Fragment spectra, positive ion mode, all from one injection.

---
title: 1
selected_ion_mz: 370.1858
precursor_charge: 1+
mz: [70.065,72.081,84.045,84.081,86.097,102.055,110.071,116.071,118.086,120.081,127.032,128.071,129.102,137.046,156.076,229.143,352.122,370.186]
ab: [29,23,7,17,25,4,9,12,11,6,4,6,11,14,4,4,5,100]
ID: Fragments with one fitting formula: 156.076 C6H10N3O2+, 137.046 C5H5N4O+, 128.071 C6H10NO2+, 120.081 C8H10N+, 118.086 C5H12NO2+, 116.071 C5H10NO2+, 102.055 C4H8NO2+, 86.097 C5H12N+, 84.081 C5H10N+, 84.045 C4H6NO+, 72.081 C4H10N+, 70.065 C4H8N+. Often a marker: 120.081 (phenylalanine immonium), 84.081 (lysine or pipecolate immonium), 84.045 (glutamate or glutamine fragment); isomers are possible. No confident formula. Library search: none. Eluted at 101 s.

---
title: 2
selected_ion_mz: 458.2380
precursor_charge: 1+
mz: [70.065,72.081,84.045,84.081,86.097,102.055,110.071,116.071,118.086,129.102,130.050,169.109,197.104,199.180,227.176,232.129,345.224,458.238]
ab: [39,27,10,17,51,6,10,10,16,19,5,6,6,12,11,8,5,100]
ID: Fragments with one fitting formula: 130.050 C5H8NO3+, 129.102 C6H13N2O+, 118.086 C5H12NO2+, 116.071 C5H10NO2+, 110.071 C5H8N3+, 102.055 C4H8NO2+, 86.097 C5H12N+, 84.081 C5H10N+, 84.045 C4H6NO+, 72.081 C4H10N+, 70.065 C4H8N+. Often a marker: 110.071 (histidine immonium), 84.081 (lysine or pipecolate immonium), 84.045 (glutamate or glutamine fragment); isomers are possible. No confident formula. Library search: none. Eluted at 103 s.

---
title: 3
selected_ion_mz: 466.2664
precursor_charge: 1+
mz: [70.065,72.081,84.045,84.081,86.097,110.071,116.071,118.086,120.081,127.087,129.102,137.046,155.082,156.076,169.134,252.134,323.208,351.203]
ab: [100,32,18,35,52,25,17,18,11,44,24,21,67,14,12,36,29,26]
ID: Fragments with one fitting formula: 156.076 C6H10N3O2+, 155.082 C7H11N2O2+, 137.046 C5H5N4O+, 129.102 C6H13N2O+, 127.087 C6H11N2O+, 120.081 C8H10N+, 118.086 C5H12NO2+, 116.071 C5H10NO2+, 86.097 C5H12N+, 84.081 C5H10N+, 84.045 C4H6NO+, 72.081 C4H10N+, 70.065 C4H8N+. Often a marker: 84.081 (lysine or pipecolate immonium), 84.045 (glutamate or glutamine fragment), 70.065 (proline immonium); isomers are possible. No confident formula. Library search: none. Eluted at 104 s.

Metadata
Source given for the study: environmental samples
Mass spectrometer: Q Exactive
Preparation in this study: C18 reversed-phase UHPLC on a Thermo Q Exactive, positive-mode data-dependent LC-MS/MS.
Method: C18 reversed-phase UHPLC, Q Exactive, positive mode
Dataset: EMP 500 Metabolomics
Keywords: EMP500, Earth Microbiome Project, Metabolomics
